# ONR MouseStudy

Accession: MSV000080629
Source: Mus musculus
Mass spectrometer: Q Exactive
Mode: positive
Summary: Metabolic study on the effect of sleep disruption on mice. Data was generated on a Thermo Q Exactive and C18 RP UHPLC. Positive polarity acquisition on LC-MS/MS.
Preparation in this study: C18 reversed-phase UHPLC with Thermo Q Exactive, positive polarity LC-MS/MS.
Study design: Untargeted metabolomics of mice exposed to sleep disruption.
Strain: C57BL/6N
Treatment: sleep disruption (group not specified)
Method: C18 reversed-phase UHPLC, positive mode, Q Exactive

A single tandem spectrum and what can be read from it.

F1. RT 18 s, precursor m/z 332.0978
major, above 50% of base peak: 314.0839 [C11H17NNaO8+ (loss of H2O)], 332.0948 [C11H19NNaO9+ (precursor)], 84.0809 [C5H10N+], 243.1339 | moderate, 10-50%: 129.1022, 70.0655 [C4H8N+], 130.0863 [C6H12NO2+], 314.1316, 72.0811 [C4H10N+], 147.1128, 114.0662, 116.0706 [C5H10NO2+], 272.0739 [C9H15NNaO7+ (loss of C2H4O2)], 152.0706 [C8H10NO2+], 296.0740, 226.0687 [C8H13NNaO5+], 128.0706 [C6H10NO2+], 143.0315 [C4H8NaO4+], 315.0875, 171.1494 | minor, below 10%: 228.9783, 84.0446 [C4H6NO+], 153.1024, 176.0320, 211.0581 [C8H12NaO5+], 130.0500 [C5H8NO3+], 252.0844 [C10H15NNaO5+ (loss of CH4O4)], 198.9854 [C5H4NaO7+], 96.0444 [C5H6NO+], 118.0863 [C5H12NO2+], 268.1301, 133.0605, 236.0530, 173.0918, 210.0744 [C8H13NNaO4+], 86.0966 [C5H12N+]
-> Best ion formula, uncertain: C11H19NNaO9+.
